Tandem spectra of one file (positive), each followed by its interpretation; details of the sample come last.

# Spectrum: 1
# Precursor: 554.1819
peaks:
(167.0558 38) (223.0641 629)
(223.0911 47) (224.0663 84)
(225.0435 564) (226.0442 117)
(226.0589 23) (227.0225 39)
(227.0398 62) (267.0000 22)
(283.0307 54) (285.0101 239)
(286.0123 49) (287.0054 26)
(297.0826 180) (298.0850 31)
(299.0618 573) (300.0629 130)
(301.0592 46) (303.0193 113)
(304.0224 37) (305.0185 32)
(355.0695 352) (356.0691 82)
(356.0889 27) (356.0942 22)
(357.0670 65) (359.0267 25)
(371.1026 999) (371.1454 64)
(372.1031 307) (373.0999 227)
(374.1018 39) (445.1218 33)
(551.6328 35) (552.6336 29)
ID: Reads as siloxane background ion. Eluted at 15.6 min.

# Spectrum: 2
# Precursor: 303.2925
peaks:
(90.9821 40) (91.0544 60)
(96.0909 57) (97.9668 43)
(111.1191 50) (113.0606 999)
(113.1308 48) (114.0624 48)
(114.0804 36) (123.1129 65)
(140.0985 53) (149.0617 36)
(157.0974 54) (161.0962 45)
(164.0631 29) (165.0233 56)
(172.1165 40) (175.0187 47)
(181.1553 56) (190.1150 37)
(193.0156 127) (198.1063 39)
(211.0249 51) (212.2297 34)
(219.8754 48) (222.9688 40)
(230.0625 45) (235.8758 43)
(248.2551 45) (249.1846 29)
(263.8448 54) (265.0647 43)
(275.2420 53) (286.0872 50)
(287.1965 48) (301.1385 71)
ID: Candidate ion formulas, none certain: C18H39O3+, score 0.10. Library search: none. Eluted at 15.7 min.

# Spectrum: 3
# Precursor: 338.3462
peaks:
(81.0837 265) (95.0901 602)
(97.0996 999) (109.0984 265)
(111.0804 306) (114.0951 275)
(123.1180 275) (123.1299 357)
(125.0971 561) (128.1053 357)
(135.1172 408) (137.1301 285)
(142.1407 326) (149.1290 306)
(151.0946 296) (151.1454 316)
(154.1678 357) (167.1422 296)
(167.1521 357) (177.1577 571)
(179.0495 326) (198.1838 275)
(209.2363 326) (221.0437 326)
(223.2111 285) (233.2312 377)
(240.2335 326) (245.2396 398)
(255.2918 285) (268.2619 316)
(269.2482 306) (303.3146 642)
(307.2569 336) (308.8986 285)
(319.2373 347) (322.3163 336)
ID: Best ion formula, uncertain: C22H44NO+. Some main peaks are unassigned, so the spectrum may be mixed. Eluted at 15.7 min.

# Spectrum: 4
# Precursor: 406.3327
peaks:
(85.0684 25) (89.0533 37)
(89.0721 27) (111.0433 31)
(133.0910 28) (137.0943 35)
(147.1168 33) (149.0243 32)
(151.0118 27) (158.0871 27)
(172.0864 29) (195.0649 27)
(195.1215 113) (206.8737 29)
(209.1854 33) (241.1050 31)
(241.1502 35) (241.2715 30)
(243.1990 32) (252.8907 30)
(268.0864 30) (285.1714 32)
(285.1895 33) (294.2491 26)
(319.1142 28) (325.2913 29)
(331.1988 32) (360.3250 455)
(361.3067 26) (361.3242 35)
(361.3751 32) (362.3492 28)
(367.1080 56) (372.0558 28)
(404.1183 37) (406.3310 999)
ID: Best ion formula, uncertain: C25H44NO3+. Eluted at 15.8 min.
Peaks:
  111.0433: C6H7O2+
  147.1168: C11H15+
  149.0243: C8H5O3+
  325.2913: C24H37+ loss of CH7NO3
  360.3250: C24H42NO+ loss of CH2O2
  361.3067: C24H41O2+ loss of CH3NO
  406.3310: C25H44NO3+ (precursor)
Chance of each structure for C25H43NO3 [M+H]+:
  Minaxolone, CCOC1CC2(C)C(CCC3C4CCC(C(C)=O)C4(C)CC(N(C)C)C32)CC1O (7%)
  2-amino-3-(4-hexadecoxyphenyl)propanoic acid, CCCCCCCCCCCCCCCCOc1ccc(CC(N)C(=O)O)cc1 (4%)
  none of these (89%)

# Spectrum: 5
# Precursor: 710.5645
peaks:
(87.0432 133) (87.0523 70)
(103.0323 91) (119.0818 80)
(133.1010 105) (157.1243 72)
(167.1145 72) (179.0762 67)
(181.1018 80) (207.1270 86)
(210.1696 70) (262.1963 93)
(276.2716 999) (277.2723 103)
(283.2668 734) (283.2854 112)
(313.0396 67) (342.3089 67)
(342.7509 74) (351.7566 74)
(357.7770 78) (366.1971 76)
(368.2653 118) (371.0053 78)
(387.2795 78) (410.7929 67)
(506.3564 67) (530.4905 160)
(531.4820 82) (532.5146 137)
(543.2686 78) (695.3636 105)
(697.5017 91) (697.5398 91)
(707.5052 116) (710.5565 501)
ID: Best ion formula, uncertain: C41H76NO8+. Likely class: Sphingolipids. Eluted at 15.8 min.
Peaks:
  87.0432: C4H7O2+
  133.1010: C10H13+
  157.1243: C9H17O2+
  181.1018: C14H13+
  276.2716: C19H34N+
  283.2668: C18H35O2+
  368.2653: C17H38NO7+
  530.4905: C35H64NO2+
  531.4820: C35H63O3+
  532.5146: C35H66NO2+
  710.5565: C41H76NO8+ (precursor)

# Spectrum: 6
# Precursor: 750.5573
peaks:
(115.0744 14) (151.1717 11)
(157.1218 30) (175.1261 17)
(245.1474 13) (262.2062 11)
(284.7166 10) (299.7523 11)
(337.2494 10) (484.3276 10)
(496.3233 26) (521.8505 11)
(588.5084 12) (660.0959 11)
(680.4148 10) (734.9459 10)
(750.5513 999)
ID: Ion formula C41H77NNaO9+; adduct and structure open. Another ion of the same compound would help confirm this. Eluted at 15.8 min.

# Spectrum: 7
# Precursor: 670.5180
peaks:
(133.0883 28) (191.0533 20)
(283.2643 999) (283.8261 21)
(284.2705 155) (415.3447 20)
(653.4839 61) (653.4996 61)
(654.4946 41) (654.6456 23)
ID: Tentatively CCCCCCCCCCCCCCCC(=O)OCCOCCOCCOCCOCCOCCOCCOCCOCCO or a related isomer (C34H68O11, [M+NH4]+). Likely class: Fatty Acyls. Eluted at 15.8 min.
Peaks:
  283.2643: C18H35O2+
  653.4839: C34H69O11+ loss of NH3
Chance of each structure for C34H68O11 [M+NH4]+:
  CCCCCCCCCCCCCCCC(=O)OCCOCCOCCOCCOCCOCCOCCOCCOCCO (67%)
  none of these (33%)

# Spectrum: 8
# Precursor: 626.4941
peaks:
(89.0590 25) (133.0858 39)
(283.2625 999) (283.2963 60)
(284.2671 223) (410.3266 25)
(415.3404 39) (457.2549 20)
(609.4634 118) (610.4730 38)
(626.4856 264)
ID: Tentatively CCCCCCCCCCCCCCCC(=O)OCCOCCOCCOCCOCCOCCOCCOCCO or a related isomer (C32H64O10, [M+NH4]+). Likely class: Fatty Acyls. Eluted at 15.8 min.
Peaks:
  283.2625: C18H35O2+
  609.4634: C32H65O10+ loss of NH3
  626.4856: C32H68NO10+ (precursor)
Chance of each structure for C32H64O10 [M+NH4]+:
  CCCCCCCCCCCCCCCC(=O)OCCOCCOCCOCCOCCOCCOCCOCCO (66%)
  none of these (34%)

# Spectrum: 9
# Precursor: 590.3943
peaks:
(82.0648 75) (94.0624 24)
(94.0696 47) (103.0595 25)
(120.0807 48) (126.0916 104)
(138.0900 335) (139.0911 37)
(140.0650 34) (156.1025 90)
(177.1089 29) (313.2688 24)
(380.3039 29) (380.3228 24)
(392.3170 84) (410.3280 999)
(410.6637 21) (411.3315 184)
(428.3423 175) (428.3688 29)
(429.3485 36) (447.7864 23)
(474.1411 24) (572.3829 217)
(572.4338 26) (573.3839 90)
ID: Losses from the precursor: H2O to 572.3829, C6H12O6 to 410.3280. No confident formula. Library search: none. Eluted at 15.8 min.

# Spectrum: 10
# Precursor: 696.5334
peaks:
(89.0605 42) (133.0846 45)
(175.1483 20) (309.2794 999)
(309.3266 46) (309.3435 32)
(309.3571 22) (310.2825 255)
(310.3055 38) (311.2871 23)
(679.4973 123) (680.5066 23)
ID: Tentatively CCCCCCCCC=CCCCCCCCC(=O)OCCOCCOCCOCCOCCOCCOCCOCCOCCO or a related isomer (C36H70O11, [M+NH4]+). Eluted at 15.9 min.
Peaks:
  89.0605: C4H9O2+
  133.0846: C6H13O3+
  309.2794: C20H37O2+
  679.4973: C36H71O11+ loss of NH3
Chance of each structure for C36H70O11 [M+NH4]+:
  CCCCCCCCC=CCCCCCCCC(=O)OCCOCCOCCOCCOCCOCCOCCOCCOCCO (53%)
  none of these (47%)

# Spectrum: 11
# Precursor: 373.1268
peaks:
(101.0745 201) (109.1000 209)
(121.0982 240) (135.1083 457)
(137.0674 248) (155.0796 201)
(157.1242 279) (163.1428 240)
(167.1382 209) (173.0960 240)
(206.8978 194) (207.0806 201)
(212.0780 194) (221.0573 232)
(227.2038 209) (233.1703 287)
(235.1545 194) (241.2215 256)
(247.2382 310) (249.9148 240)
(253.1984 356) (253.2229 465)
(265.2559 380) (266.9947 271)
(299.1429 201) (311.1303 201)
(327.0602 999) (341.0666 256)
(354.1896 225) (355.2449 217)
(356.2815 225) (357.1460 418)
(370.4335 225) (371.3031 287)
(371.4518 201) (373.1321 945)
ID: Low-mass fragments fit 163.1428 C7H19N2O2+, 157.1242 C9H17O2+. No confident formula. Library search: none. Eluted at 16.2 min.

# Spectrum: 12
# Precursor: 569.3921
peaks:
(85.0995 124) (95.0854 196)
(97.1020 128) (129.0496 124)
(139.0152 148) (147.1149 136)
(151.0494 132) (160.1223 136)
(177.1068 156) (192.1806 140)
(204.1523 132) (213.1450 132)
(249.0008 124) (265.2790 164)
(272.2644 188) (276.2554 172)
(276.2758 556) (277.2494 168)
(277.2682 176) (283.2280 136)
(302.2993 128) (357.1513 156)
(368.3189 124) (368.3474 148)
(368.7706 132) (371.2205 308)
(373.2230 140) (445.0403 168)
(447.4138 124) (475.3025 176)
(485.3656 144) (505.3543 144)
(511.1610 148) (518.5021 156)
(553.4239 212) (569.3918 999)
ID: Low-mass fragments fit 97.1020 C7H13+, 85.0995 C6H13+. No confident formula. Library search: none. Eluted at 16.3 min.

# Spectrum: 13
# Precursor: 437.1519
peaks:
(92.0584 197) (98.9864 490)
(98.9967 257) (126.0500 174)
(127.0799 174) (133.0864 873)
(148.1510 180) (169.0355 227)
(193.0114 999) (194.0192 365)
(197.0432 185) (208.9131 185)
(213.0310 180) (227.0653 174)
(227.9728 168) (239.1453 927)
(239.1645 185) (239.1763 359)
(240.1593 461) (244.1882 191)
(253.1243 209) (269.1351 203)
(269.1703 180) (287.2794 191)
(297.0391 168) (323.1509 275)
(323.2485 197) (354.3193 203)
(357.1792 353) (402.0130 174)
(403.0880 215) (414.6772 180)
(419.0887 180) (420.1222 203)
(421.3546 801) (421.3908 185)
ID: Losses from the precursor: NH3 to 420.1222, HPO3 to 357.1792. No confident formula. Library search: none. Eluted at 16.3 min.

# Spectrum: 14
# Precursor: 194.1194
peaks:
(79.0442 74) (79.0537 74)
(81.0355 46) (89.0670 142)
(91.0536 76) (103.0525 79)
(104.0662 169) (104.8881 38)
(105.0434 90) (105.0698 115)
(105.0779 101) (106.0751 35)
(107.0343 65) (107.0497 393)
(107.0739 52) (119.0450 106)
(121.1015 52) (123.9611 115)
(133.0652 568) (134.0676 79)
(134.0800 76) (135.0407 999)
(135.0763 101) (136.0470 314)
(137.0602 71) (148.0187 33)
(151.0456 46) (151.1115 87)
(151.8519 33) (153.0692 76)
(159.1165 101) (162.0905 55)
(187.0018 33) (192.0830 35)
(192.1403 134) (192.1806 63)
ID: Ion C11H16NO2+, likely [M+H]+ of C11H15NO2; structure open. Some main peaks are unassigned, so the spectrum may be mixed. Eluted at 16.4 min.

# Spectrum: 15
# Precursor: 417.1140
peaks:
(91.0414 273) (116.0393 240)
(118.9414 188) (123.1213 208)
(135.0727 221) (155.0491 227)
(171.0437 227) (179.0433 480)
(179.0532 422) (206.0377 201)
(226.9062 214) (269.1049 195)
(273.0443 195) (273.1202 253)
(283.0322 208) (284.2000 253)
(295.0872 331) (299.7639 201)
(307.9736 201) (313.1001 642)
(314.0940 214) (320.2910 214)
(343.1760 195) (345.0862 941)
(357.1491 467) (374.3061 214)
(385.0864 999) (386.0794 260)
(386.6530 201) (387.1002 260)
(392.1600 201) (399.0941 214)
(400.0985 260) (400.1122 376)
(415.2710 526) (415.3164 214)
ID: Losses from the precursor: CH2O to 387.1002, CH4O to 385.0864. No confident formula. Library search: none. Eluted at 16.5 min.

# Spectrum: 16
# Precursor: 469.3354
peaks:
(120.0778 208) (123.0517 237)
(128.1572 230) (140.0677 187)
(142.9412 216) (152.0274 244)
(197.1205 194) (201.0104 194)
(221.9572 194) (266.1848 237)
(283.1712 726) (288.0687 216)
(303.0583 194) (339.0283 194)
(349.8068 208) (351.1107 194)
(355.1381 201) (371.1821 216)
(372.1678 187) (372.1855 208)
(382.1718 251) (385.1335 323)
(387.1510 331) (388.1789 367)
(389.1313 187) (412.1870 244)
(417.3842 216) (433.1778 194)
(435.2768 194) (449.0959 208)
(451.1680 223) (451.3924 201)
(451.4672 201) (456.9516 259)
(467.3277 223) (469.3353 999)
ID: Best ion formula, uncertain: C30H45O4+. Some main peaks are unassigned, so the spectrum may be mixed. Eluted at 16.8 min.
